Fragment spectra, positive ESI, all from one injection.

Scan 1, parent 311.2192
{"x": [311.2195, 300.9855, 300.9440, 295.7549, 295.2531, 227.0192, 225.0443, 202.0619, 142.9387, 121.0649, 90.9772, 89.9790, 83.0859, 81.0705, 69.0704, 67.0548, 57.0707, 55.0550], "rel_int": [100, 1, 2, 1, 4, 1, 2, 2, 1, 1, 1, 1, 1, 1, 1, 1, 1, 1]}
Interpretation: Low-mass fragments fit 83.0859 C6H11+, 81.0705 C6H9+, 69.0704 C5H9+, 67.0548 C5H7+, 57.0707 C4H9+, 55.0550 C4H7+. Retention 10.1 min. Energy setting: 40.

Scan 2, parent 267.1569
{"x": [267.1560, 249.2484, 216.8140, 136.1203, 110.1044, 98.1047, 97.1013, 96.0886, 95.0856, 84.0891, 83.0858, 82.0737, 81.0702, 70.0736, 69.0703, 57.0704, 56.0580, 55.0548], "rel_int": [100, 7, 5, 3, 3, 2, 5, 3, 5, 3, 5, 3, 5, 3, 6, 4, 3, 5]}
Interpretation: Low-mass fragments fit 97.1013 C7H13+, 95.0856 C7H11+, 83.0858 C6H11+, 81.0702 C6H9+, 69.0703 C5H9+, 57.0704 C4H9+, 55.0548 C4H7+. Retention 10.1 min. Energy setting: 40.

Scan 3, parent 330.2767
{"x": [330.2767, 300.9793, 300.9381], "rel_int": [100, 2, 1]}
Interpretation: Ion formula C20H37NNaO+; adduct and structure open. Another ion of the same compound would help confirm this. Retention 10.1 min. Energy setting: 40.

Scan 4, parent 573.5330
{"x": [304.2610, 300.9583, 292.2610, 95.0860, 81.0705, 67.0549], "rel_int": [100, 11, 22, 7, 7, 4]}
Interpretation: Low-mass fragments fit 95.0860 C7H11+, 81.0705 C6H9+. Retention 10.1 min. Energy setting: 40.

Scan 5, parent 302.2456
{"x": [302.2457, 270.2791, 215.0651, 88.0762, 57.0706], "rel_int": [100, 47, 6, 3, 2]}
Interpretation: Ion formula C18H33NNaO+; adduct and structure open. Another ion of the same compound would help confirm this. Retention 10.1 min. Energy setting: 40.

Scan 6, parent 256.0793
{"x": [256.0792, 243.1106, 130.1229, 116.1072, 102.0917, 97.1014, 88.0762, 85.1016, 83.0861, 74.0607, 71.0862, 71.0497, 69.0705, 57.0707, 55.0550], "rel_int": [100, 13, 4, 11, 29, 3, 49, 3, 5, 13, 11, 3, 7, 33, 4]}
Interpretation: Ranked ion formulas (unconfirmed): C15H14NOS+ 0.59; C9H15NNaO6+ 0.40. The first would be C15H13NOS as [M+H]+. Under C15H14NOS+: assigned ions: 74.0607 C3H8NO+, 71.0497 C4H7O+, 69.0705 C5H9+, 55.0550 C4H7+. The spectrum may be mixed. Retention 10.1 min. Energy setting: 40.

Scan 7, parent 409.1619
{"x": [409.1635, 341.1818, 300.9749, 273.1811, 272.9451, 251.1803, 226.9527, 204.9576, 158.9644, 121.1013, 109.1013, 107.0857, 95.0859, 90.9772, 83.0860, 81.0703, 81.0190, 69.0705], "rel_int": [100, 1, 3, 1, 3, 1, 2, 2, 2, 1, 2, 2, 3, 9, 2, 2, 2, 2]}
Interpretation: Low-mass fragments fit 121.1013 C9H13+, 109.1013 C8H13+, 107.0857 C8H11+, 95.0859 C7H11+, 83.0860 C6H11+, 81.0703 C6H9+, 69.0705 C5H9+. The spectrum may be mixed. Retention 10.1 min. Energy setting: 40.

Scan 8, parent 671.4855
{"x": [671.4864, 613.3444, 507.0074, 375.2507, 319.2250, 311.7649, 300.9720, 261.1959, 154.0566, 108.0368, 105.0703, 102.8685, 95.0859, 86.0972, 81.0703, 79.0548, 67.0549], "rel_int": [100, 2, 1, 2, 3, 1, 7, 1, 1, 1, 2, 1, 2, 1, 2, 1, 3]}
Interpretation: Low-mass fragments fit 105.0703 C8H9+, 95.0859 C7H11+, 86.0972 C5H12N+, 81.0703 C6H9+, 79.0548 C6H7+, 67.0549 C5H7+. Retention 10.1 min. Energy setting: 40.

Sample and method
Species: Triticum aestivum
Instrument: Thermo Q Exactive HF-X Orbitrap
Material: grain
Method: positive polarity, C18
Strain: Zhengmai 7698
Extract: 80% methanol
Run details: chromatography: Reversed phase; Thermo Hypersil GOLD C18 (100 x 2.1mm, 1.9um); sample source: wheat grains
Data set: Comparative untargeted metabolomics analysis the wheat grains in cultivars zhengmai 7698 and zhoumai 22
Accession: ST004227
